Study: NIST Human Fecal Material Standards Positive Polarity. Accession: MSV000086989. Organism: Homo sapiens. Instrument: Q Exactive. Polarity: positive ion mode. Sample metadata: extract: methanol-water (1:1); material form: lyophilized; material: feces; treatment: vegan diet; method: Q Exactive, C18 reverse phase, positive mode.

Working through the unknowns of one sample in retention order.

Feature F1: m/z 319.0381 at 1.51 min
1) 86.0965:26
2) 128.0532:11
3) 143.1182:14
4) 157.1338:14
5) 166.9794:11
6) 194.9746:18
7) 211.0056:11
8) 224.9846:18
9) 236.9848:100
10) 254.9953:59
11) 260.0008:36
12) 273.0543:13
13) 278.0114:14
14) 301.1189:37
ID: Low-mass fragments fit 86.0965 C5H12N+.

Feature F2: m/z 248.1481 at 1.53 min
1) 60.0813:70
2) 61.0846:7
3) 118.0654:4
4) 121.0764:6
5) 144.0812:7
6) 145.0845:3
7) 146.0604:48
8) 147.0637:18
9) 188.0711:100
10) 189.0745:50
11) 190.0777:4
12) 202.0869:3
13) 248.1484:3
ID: Neutral losses: C3H9N to 189.0745. Low-mass fragments fit 144.0812 C10H10N+, 121.0764 C7H9N2+, 60.0813 C3H10N+.

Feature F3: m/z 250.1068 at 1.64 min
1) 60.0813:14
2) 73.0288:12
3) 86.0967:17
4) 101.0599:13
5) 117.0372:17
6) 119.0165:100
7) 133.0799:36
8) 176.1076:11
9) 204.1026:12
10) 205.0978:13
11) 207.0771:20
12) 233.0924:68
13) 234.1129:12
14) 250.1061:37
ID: Best ion formula, uncertain: C13H16NO4+. Another ion of the same compound would help confirm this. Some main peaks are unassigned, so the spectrum may be mixed.

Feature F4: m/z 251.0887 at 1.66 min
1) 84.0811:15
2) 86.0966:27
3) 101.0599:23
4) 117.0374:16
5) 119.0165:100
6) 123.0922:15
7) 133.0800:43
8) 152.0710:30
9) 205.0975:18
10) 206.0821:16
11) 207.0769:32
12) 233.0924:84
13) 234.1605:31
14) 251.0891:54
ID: Low-mass fragments fit 101.0599 C5H9O2+, 86.0966 C5H12N+, 84.0811 C5H10N+.

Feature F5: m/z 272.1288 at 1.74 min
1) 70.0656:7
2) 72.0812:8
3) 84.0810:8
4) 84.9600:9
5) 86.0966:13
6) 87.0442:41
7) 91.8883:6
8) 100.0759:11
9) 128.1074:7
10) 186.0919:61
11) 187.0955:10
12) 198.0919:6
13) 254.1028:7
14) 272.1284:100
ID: Likely formula C16H17NO3 ([M+H]+, ion C16H18NO3+). Estimated probability 0.80.
Annotated peaks: 70.0656 C4H8N+; 72.0812 C4H10N+; 84.0810 C5H10N+; 86.0966 C5H12N+; 87.0442 C4H7O2+; 100.0759 C5H10NO+; 186.0919 C12H12NO+ loss of C4H6O2; 198.0919 C13H12NO+ loss of C3H6O2; 272.1284 C16H18NO3+ (precursor)

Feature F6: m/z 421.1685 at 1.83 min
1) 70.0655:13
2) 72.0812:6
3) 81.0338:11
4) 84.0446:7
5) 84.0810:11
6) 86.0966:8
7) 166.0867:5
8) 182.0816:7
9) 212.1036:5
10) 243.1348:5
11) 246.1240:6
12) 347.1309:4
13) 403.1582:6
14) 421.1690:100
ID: Neutral losses: H2O to 403.1582. Low-mass fragments fit 166.0867 C9H12NO2+, 86.0966 C5H12N+, 84.0810 C5H10N+, 84.0446 C4H6NO+, 81.0338 C5H5O+, 72.0812 C4H10N+, 70.0655 C4H8N+.

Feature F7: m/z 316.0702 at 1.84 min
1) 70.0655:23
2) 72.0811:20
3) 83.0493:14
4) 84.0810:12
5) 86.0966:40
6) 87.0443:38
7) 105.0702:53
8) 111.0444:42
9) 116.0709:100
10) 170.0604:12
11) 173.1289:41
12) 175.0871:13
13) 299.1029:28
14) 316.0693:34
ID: Best ion formula, uncertain: C13H15KN3O4+. Another ion of the same compound would help confirm this. Estimated probability 0.81.
Annotated peaks: 70.0655 C4H8N+; 72.0811 C4H10N+; 83.0493 C5H7O+; 84.0810 C5H10N+; 86.0966 C5H12N+; 87.0443 C4H7O2+; 105.0702 C8H9+; 111.0444 C6H7O2+; 116.0709 C5H10NO2+; 170.0604 C11H8NO+; 175.0871 C10H11N2O+; 316.0693 C13H15KN3O4+ (precursor)

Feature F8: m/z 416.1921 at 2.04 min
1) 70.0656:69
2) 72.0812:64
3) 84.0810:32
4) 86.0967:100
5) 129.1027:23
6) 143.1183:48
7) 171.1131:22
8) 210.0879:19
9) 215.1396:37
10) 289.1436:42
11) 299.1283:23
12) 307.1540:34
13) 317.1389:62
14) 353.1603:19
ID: Low-mass fragments fit 171.1131 C8H15N2O2+, 143.1183 C7H15N2O+, 129.1027 C6H13N2O+, 86.0967 C5H12N+, 84.0810 C5H10N+, 72.0812 C4H10N+, 70.0656 C4H8N+.
